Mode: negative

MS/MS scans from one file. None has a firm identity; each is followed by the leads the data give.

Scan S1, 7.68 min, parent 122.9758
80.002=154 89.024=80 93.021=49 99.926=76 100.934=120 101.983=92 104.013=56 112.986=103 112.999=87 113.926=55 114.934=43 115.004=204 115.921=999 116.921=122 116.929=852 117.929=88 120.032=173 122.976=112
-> Composition C2H3O4S-; not identified further. This scan alone may not settle the call. Much of the strong signal is not assigned to this ion.

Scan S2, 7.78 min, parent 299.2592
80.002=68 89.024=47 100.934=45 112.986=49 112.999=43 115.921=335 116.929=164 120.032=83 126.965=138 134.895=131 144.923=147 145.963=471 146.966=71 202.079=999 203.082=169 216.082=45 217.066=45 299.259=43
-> Best ion formula, uncertain: C18H35O3-. Much of the strong signal is not assigned to this ion.

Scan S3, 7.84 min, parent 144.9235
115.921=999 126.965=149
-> Reads as inorganic or metal-containing ion. Estimated probability 0.80.

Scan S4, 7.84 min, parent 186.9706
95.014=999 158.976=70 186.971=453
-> Ion C6H3O5S-, likely [M-H]- of C6H4O5S; structure open. Estimated probability 0.99.
Candidates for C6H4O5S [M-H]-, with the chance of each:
- 5,6-dioxocyclohexa-1,3-diene-1-sulfonic acid, O=C1C=CC=C(S(=O)(=O)O)C1=O (0.17)
- 3,6-dioxocyclohexa-1,4-diene-1-sulfonic acid, O=C1C=CC(=O)C(S(=O)(=O)O)=C1 (0.09)
- O=S1(=O)Oc2cccc(O)c2O1 (0.06)
- 3,4-dioxocyclohexa-1,5-diene-1-sulfonic acid, O=C1C=CC(S(=O)(=O)O)=CC1=O (0.06)
- something else (0.62)
Peak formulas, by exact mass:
- 186.971 precursor
- 158.976 C5H3O4S- (CO lost)
- 95.014 C5H3O2- (CO3S lost)

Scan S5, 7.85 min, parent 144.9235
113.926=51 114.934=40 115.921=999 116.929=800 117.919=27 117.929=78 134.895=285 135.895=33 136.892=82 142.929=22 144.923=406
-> Reads as inorganic or metal-containing ion. Estimated probability 0.80.

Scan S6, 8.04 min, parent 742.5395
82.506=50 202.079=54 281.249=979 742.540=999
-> Ion C41H77NO8P-, likely [M-H]- of C41H78NO8P; structure open. This scan alone may not settle the call. Estimated probability 0.92.
Peak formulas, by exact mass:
- 742.540 precursor
- 281.249 C18H33O2-

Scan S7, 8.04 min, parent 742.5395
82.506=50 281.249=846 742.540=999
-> Ion C41H77NO8P-, likely [M-H]- of C41H78NO8P; structure open. This scan alone may not settle the call. Estimated probability 0.92.
Peak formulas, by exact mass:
- 742.540 precursor
- 281.249 C18H33O2-

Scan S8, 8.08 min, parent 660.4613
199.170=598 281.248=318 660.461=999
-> Ion C35H67NO8P-, likely [M-H]- of C35H68NO8P; structure open. Estimated probability 0.99.
Peak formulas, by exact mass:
- 660.461 precursor
- 281.248 C18H33O2-
- 199.170 C12H23O2-

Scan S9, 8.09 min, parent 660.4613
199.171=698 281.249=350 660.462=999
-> Ion C35H67NO8P-, likely [M-H]- of C35H68NO8P; structure open. Estimated probability 0.99.
Peak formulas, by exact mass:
- 660.462 precursor
- 281.249 C18H33O2-
- 199.171 C12H23O2-

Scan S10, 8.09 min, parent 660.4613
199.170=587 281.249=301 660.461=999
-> Ion C35H67NO8P-, likely [M-H]- of C35H68NO8P; structure open. Estimated probability 0.99.
Peak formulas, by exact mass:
- 660.461 precursor
- 281.249 C18H33O2-
- 199.170 C12H23O2-

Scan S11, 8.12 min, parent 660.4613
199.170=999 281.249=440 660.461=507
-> Ion C35H67NO8P-, likely [M-H]- of C35H68NO8P; structure open. Estimated probability 0.99.
Peak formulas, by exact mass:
- 660.461 precursor
- 281.249 C18H33O2-
- 199.170 C12H23O2-

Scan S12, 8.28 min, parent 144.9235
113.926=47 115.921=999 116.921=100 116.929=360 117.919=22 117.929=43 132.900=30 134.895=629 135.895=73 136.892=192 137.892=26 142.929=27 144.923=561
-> Reads as inorganic or metal-containing ion. Estimated probability 0.80.

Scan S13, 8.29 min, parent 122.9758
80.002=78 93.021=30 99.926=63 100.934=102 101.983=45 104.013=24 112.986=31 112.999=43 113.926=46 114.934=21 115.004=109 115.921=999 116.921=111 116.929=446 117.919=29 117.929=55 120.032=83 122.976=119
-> Composition C2H3O4S-; not identified further. This scan alone may not settle the call. Much of the strong signal is not assigned to this ion.

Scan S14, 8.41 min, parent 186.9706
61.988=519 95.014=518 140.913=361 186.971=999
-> Composition C6H3O5S-; not identified further. This scan alone may not settle the call.

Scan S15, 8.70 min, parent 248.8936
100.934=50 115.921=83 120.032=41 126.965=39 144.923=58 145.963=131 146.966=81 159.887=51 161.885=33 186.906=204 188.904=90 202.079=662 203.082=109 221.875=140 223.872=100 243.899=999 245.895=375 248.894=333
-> Reads as inorganic or metal-containing ion. Estimated probability 0.80.

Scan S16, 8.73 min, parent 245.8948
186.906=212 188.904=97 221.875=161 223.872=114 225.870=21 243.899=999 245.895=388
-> Reads as inorganic or metal-containing ion. Estimated probability 0.80.

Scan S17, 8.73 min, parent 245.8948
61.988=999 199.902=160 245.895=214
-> Reads as inorganic or metal-containing ion. This scan alone may not settle the call. Estimated probability 0.78.

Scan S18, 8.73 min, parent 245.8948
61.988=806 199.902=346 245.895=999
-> Reads as inorganic or metal-containing ion. This scan alone may not settle the call. Estimated probability 0.78.

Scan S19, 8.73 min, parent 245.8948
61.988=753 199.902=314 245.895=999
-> Reads as inorganic or metal-containing ion. This scan alone may not settle the call. Estimated probability 0.78.

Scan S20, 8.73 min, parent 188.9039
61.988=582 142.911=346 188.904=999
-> Reads as inorganic or metal-containing ion. Estimated probability 0.80.

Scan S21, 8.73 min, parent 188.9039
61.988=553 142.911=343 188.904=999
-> Reads as inorganic or metal-containing ion. Estimated probability 0.80.

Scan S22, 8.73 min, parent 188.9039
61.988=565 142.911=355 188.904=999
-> Reads as inorganic or metal-containing ion. Estimated probability 0.80.

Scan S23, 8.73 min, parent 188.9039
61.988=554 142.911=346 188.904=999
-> Reads as inorganic or metal-containing ion. Estimated probability 0.80.

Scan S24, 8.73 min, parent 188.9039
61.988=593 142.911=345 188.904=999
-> Reads as inorganic or metal-containing ion. Estimated probability 0.80.

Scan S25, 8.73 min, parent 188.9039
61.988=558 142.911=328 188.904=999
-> Reads as inorganic or metal-containing ion. Estimated probability 0.80.
